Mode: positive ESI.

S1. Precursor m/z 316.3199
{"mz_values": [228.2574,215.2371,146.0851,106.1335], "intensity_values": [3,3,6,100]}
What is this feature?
Ion formula probably C19H42NO2+. A better scan would help confirm this. Much of the strong signal is not assigned to this ion. RT = 11.4 min

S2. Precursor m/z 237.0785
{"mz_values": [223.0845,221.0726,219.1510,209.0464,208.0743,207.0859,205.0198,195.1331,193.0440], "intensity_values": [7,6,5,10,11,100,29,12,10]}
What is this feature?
Likely siloxane background ion. A better scan would help confirm this. Estimated probability 0.93. RT = 11.4 min

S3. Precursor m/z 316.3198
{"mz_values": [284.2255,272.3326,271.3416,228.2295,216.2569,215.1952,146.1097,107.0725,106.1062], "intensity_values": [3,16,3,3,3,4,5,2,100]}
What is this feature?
Ion formula probably C19H42NO2+. A better scan would help confirm this. Much of the strong signal is not assigned to this ion. RT = 11.4 min

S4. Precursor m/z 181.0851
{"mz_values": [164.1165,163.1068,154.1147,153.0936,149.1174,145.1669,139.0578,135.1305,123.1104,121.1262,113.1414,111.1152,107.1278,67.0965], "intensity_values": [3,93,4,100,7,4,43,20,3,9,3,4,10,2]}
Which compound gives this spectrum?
Ion formula probably C10H13O3+. A better scan would help confirm this. Much of the strong signal is not assigned to this ion. RT = 11.4 min

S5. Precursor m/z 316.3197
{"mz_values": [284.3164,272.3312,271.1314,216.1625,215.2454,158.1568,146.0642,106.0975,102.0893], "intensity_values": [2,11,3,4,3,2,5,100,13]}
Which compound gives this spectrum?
Ion formula probably C19H42NO2+. A better scan would help confirm this. Much of the strong signal is not assigned to this ion. RT = 11.4 min

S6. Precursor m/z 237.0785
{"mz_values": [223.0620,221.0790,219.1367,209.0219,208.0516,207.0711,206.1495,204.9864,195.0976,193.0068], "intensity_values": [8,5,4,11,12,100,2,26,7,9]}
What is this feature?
Likely siloxane background ion. A better scan would help confirm this. Estimated probability 0.93. RT = 11.4 min

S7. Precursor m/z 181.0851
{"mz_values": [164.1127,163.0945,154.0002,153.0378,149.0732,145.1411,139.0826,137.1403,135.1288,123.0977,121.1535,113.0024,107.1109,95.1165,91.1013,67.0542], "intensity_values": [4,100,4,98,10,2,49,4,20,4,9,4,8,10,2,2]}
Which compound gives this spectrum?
Ion formula probably C10H13O3+. A better scan would help confirm this. Much of the strong signal is not assigned to this ion. RT = 11.4 min

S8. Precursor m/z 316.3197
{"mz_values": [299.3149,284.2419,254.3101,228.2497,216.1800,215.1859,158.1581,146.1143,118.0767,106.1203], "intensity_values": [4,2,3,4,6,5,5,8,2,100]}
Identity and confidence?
Ion formula probably C19H42NO2+. A better scan would help confirm this. Much of the strong signal is not assigned to this ion. RT = 11.3 min

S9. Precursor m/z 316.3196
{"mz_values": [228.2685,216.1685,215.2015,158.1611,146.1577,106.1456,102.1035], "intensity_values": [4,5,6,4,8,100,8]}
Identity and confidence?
Ion formula probably C19H42NO2+. A better scan would help confirm this. Much of the strong signal is not assigned to this ion. RT = 11.4 min

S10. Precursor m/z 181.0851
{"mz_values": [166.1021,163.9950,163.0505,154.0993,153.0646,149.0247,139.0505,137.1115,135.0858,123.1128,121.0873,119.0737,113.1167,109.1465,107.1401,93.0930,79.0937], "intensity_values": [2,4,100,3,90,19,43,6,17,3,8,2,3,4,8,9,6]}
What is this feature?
Ion formula probably C10H13O3+. A better scan would help confirm this. Much of the strong signal is not assigned to this ion. RT = 11.4 min

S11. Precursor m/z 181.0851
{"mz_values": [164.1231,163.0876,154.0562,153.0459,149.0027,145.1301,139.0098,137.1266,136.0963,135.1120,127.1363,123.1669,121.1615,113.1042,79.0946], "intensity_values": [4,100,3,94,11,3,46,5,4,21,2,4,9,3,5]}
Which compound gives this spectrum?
Ion formula probably C10H13O3+. A better scan would help confirm this. Much of the strong signal is not assigned to this ion. RT = 11.4 min

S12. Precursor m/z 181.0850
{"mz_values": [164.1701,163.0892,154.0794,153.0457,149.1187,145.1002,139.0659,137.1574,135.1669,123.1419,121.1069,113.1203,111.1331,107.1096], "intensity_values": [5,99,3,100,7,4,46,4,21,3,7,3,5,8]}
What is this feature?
Ion formula probably C10H13O3+. A better scan would help confirm this. Much of the strong signal is not assigned to this ion. RT = 11.3 min

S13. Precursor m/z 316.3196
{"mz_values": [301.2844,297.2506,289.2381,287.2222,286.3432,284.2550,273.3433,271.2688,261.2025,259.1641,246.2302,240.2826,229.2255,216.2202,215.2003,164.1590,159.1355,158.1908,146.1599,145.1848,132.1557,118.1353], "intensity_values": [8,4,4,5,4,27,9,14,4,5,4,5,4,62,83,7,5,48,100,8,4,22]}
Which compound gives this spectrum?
Ion formula probably C19H42NO2+. A better scan would help confirm this. Much of the strong signal is not assigned to this ion. RT = 11.3 min

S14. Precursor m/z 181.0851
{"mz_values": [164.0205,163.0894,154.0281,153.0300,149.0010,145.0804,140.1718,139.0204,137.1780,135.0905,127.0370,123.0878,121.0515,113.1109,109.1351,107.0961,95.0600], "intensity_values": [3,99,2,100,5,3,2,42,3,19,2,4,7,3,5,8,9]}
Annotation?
Ion formula probably C10H13O3+. A better scan would help confirm this. Much of the strong signal is not assigned to this ion. RT = 11.3 min

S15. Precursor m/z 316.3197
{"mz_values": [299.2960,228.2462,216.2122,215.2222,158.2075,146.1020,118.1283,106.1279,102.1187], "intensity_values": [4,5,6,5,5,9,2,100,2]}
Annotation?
Ion formula probably C19H42NO2+. A better scan would help confirm this. Much of the strong signal is not assigned to this ion. RT = 11.3 min

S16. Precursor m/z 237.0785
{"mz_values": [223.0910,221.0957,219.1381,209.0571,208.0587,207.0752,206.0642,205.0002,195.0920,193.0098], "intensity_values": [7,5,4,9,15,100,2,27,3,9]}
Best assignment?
Likely siloxane background ion. A better scan would help confirm this. Estimated probability 0.93. RT = 11.4 min

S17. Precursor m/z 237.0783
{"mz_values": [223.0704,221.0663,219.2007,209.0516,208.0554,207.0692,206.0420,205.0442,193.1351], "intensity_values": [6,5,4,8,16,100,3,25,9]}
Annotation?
Likely siloxane background ion. A better scan would help confirm this. Estimated probability 0.93. RT = 11.4 min

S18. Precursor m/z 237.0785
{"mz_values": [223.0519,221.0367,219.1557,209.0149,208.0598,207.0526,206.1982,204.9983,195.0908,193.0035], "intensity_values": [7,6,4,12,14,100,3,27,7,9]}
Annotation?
Likely siloxane background ion. A better scan would help confirm this. Estimated probability 0.93. RT = 11.4 min

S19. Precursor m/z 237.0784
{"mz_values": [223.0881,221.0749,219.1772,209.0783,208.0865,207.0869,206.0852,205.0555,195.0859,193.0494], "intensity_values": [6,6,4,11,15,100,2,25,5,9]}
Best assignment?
Likely siloxane background ion. A better scan would help confirm this. Estimated probability 0.93. RT = 11.4 min

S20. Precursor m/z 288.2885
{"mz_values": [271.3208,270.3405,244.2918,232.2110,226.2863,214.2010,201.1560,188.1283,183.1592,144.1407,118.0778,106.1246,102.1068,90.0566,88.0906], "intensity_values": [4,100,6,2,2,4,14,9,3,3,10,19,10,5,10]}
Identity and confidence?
Ion formula probably C17H38NO2+. A better scan would help confirm this. Much of the strong signal is not assigned to this ion. RT = 11.3 min

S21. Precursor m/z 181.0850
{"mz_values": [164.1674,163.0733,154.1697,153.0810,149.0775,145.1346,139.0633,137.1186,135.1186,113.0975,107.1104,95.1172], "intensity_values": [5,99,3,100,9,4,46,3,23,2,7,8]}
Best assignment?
Ion formula probably C10H13O3+. A better scan would help confirm this. Much of the strong signal is not assigned to this ion. RT = 11.3 min

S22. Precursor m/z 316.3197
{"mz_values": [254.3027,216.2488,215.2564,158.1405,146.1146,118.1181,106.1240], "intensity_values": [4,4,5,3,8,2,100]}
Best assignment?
Ion formula probably C19H42NO2+. A better scan would help confirm this. Much of the strong signal is not assigned to this ion. RT = 11.4 min

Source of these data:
Sample origin: Homo sapiens
MS platform: LTQ Orbitrap Velos (Thermo Scientific)
Material: maternal plasma
Dataset: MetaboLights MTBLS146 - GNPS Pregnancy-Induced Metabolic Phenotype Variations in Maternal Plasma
